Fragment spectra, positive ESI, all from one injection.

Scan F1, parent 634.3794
s (> 40 %): [125.0961 [C8H13O+],189.1121 [C9H17O4+],227.1279 [C12H19O4+],241.1433 [C13H21O4+],411.2373 [C22H35O7+],429.2485 [C22H37O8+]]
m (10–40 %): [81.0700 [C6H9+],83.0858 [C6H11+],97.1012 [C7H13+],107.0856 [C8H11+],121.1012 [C9H13+],139.1117 [C9H15O+],153.0910 [C9H13O2+],171.1013 [C9H15O3+],203.1276 [C10H19O4+],245.1384 [C12H21O5+],393.2275,397.2227 [C21H33O7+],415.2324 [C21H35O8+],563.3206 [C31H47O9+ (H9NO3 lost)],581.3319 [C31H49O10+ (2 H2O + NH3 lost)],599.3433 [C31H51O11+ (H2O + NH3 lost)]]
-> Tentative composition C31H56NO12+. Retention time: 5.4 min.

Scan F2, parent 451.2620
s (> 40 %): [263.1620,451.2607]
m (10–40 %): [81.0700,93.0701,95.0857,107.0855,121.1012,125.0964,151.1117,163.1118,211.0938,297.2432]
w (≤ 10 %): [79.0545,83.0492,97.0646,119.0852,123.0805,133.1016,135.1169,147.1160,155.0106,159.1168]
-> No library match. No confident formula. Small ions: 163.1118 C11H15O+, 159.1168 C12H15+, 151.1117 C10H15O+, 135.1169 C10H15+, 133.1016 C10H13+, 125.0964 C8H13O+, 123.0805 C8H11O+, 121.1012 C9H13+, 119.0852 C9H11+, 107.0855 C8H11+, 97.0646 C6H9O+, 95.0857 C7H11+, 93.0701 C7H9+, 83.0492 C5H7O+, 81.0700 C6H9+, 79.0545 C6H7+. Retention time: 5.4 min.

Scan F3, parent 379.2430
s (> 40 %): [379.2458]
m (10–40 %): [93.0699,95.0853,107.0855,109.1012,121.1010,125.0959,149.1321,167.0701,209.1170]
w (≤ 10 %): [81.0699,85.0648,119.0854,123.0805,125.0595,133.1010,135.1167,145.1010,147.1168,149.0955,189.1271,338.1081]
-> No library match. Candidate ion formulas, none certain: C17H35N2O7+, score 0.24. Small ions: 149.1321 C11H17+, 147.1168 C11H15+, 145.1010 C11H13+, 135.1167 C10H15+, 133.1010 C10H13+, 125.0959 C8H13O+, 125.0595 C7H9O2+, 123.0805 C8H11O+, 121.1010 C9H13+, 119.0854 C9H11+, 109.1012 C8H13+, 107.0855 C8H11+, 95.0853 C7H11+, 93.0699 C7H9+, 85.0648 C5H9O+, 81.0699 C6H9+. Retention time: 5.4 min.

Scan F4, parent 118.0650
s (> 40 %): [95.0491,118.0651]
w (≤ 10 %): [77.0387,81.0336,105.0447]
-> Tentative composition C8H8N+. Retention time: 5.4 min.

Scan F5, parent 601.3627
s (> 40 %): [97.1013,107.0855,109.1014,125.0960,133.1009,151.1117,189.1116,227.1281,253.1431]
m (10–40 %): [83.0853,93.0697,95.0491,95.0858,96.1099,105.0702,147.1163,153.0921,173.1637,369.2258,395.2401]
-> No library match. No confident formula. Small ions: 151.1117 C10H15O+, 147.1163 C11H15+, 133.1009 C10H13+, 125.0960 C8H13O+, 109.1014 C8H13+, 107.0855 C8H11+, 105.0702 C8H9+, 97.1013 C7H13+, 95.0858 C7H11+, 95.0491 C6H7O+, 93.0697 C7H9+, 83.0853 C6H11+. Retention time: 5.4 min.

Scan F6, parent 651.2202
s (> 40 %): [337.1052 [C18H18NaO5+]]
m (10–40 %): [463.2833]
w (≤ 10 %): [89.0189,109.1014 [C8H13+],121.1014 [C9H13+],193.1202 [C10H18NaO2+],333.6730]
-> Tentative composition C36H36NaO10+. Estimated probability 0.56. Retention time: 5.4 min.

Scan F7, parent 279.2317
s (> 40 %): [81.0700 [C6H9+],93.0699 [C7H9+],95.0856 [C7H11+],107.0855 [C8H11+],109.1013 [C8H13+],121.1013 [C9H13+],141.0909 [C8H13O2+],203.1795 [C15H23+ (C3H8O2 lost)],243.2106 [C18H27+ (2 H2O lost)],279.2315 [C18H31O2+ (precursor)]]
m (10–40 %): [99.0441 [C5H7O2+],105.0700 [C8H9+],109.0647 [C7H9O+],119.0857 [C9H11+],123.0805 [C8H11O+],133.1010 [C10H13+],135.1167 [C10H15+],147.1168 [C11H15+],149.1326 [C11H17+],151.1117 [C10H15O+],159.1167,161.1324 [C12H17+]]
-> Likely the lipid FA 18:3 (C18H30O2, [M+H]+). Estimated probability 0.78. Retention time: 5.5 min.

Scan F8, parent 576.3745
s (> 40 %): [97.1011 [C7H13+],109.1011 [C8H13+],125.0961 [C8H13O+],189.1119 [C9H17O4+],227.1279 [C12H19O4+],399.2383 [C21H35O7+]]
m (10–40 %): [79.0545 [C6H7+],81.0702 [C6H9+],83.0856 [C6H11+],95.0856 [C7H11+],107.0854 [C8H11+],153.0911 [C9H13O2+],171.1009 [C9H15O3+],173.1172 [C9H17O3+],229.1438 [C12H21O4+],245.1385 [C12H21O5+],369.2270 [C20H33O6+],371.2429 [C20H35O6+],387.2375 [C20H35O7+],523.3239,541.3372 [C29H49O9+ (H2O + NH3 lost)]]
w (≤ 10 %): [353.2315 [C20H33O5+]]
-> Tentative composition C29H54NO10+. Retention time: 5.5 min.

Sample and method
Organism listed for the study: Homo sapiens
Acquired on: Q Exactive
Material: surface swab
Extract: ethanol
Setting: house
Data set: Homechem LCMS data
